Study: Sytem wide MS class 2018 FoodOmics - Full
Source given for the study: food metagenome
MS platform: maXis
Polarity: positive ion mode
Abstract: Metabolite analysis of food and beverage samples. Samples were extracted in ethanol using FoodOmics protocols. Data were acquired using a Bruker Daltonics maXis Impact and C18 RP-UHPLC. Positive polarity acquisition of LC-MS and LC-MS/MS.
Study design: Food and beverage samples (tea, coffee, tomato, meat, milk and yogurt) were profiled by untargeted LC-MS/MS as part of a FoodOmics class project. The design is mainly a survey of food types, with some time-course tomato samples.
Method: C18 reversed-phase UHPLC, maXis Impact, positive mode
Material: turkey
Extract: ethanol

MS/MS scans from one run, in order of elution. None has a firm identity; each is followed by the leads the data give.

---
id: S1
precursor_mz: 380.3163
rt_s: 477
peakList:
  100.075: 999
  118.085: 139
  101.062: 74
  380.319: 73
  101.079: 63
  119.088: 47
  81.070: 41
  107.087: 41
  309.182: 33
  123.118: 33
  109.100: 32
Tentatively the lipid FA 18:2 amide of valine (C23H41NO3, [M+H]+). Estimated probability 0.53.
Peak assignments: m/z 380.319 C23H42NO3+ precursor | m/z 118.085 C5H12NO2+ | m/z 100.075 C5H10NO+ | m/z 81.070 C6H9+

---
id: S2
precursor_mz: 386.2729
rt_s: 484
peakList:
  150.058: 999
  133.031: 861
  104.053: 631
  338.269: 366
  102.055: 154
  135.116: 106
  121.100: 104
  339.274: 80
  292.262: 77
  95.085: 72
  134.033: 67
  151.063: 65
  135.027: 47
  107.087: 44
Likely the lipid FA 16:1 amide of methionine (C21H39NO3S, [M+H]+). Estimated probability 0.80.
Peak assignments: m/z 338.269 C20H36NO3+ loss of CH4S | m/z 292.262 C19H34NO+ loss of C2H6O2S | m/z 150.058 C5H12NO2S+ | m/z 135.116 C10H15+ | m/z 133.031 C5H9O2S+ | m/z 121.100 C9H13+ | m/z 104.053 C4H10NS+ | m/z 102.055 C4H8NO2+ | m/z 95.085 C7H11+

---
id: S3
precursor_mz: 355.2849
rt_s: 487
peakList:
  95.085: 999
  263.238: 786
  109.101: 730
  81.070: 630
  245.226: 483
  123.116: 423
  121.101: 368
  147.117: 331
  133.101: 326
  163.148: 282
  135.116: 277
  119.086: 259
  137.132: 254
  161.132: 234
C21H39O4+; most likely C21H38O4 as [M+H]+. No structure assigned. Estimated probability 0.95.
Peak assignments: m/z 245.226 C18H29+ | m/z 163.148 C12H19+ | m/z 161.132 C12H17+ | m/z 147.117 C11H15+ | m/z 137.132 C10H17+ | m/z 135.116 C10H15+ | m/z 133.101 C10H13+ | m/z 123.116 C9H15+ | m/z 121.101 C9H13+ | m/z 119.086 C9H11+ | m/z 109.101 C8H13+ | m/z 95.085 C7H11+ | m/z 81.070 C6H9+

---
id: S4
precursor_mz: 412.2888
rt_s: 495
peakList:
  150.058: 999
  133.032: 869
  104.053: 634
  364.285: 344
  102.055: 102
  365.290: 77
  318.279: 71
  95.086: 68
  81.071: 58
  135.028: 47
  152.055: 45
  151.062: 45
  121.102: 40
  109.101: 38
Tentatively the lipid FA 18:2 amide of methionine (C23H41NO3S, [M+H]+). Estimated probability 0.60.
Peak assignments: m/z 364.285 C22H38NO3+ loss of CH4S | m/z 318.279 C21H36NO+ loss of C2H6O2S | m/z 150.058 C5H12NO2S+ | m/z 133.032 C5H9O2S+ | m/z 121.102 C9H13+ | m/z 104.053 C4H10NS+ | m/z 102.055 C4H8NO2+ | m/z 95.086 C7H11+

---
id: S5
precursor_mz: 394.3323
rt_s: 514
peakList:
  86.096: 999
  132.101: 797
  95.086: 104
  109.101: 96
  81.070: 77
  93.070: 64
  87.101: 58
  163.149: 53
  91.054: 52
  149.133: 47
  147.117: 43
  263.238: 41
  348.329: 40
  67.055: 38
Tentatively the lipid FA 18:2 amide of leucine (C24H43NO3, [M+H]+). Estimated probability 0.63.
Peak assignments: m/z 263.238 C18H31O+ | m/z 149.133 C11H17+ | m/z 147.117 C11H15+ | m/z 132.101 C6H14NO2+ | m/z 109.101 C8H13+ | m/z 95.086 C7H11+ | m/z 93.070 C7H9+ | m/z 91.054 C7H7+ | m/z 86.096 C5H12N+ | m/z 81.070 C6H9+

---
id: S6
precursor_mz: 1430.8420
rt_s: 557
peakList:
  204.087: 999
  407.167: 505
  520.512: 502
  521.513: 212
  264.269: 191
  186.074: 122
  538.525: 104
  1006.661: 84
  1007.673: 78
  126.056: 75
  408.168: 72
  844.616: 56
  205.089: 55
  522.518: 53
[M+H]+ of C68H123N3O28; a weak lead is i-Forssman d18:1/16:0, CCCCCCCCCCCCCC=CC(O)C(COC1OC(CO)C(OC2OC(CO)C(O)C(OC3OC(CO)C(O)C(OC4OC(CO)C(O)C(OC5OC(CO)C(O)C(O)C5NC(C)=O)C4NC(C)=O)C3O)C2O)C(O)C1O)NC(=O)CCCCCCCCCCCCCCC or something close to it. Likely class: Sphingolipids. Estimated probability 0.53.
Peak assignments: m/z 264.269 C18H34N+ | m/z 204.087 C8H14NO5+
Structure candidates for C68H123N3O28 [M+H]+, most likely first: Forssman d18:1/16:0, CCCCCCCCCCCCCC=CC(O)C(COC1OC(CO)C(OC2OC(CO)C(OC3OC(CO)C(O)C(OC4OC(CO)C(O)C(OC5OC(CO)C(O)C(O)C5NC(C)=O)C4NC(C)=O)C3O)C(O)C2O)C(O)C1O)NC(=O)CCCCCCCCCCCCCCC: 0.19 | i-Forssman d18:1/16:0, CCCCCCCCCCCCCC=CC(O)C(COC1OC(CO)C(OC2OC(CO)C(O)C(OC3OC(CO)C(O)C(OC4OC(CO)C(O)C(OC5OC(CO)C(O)C(O)C5NC(C)=O)C4NC(C)=O)C3O)C2O)C(O)C1O)NC(=O)CCCCCCCCCCCCCCC: 0.17 | CCCCCCCCCCCCCC=CC(O)C(COC1OC(CO)C(OC2OC(CO)C(OC3OC(CO)C(O)C(OC4OC(COC5OC(CO)C(O)C(O)C5NC(C)=O)C(O)C(O)C4NC(C)=O)C3O)C(O)C2O)C(O)C1O)NC(=O)CCCCCCCCCCCCCCC: 0.04 | something else: 0.60

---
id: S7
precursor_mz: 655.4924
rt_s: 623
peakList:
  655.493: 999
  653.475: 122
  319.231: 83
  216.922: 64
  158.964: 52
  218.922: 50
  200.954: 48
Best ion formula, uncertain: C41H67O6+.

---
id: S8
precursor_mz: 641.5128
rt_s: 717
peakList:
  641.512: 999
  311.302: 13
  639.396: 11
Best ion formula, uncertain: C41H69O5+. A better scan would help confirm this.

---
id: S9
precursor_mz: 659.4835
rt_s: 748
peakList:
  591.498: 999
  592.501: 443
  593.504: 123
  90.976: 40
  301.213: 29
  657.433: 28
Candidate ion formulas, none certain: C37H72O5PS+ (87% of fragment height). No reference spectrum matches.
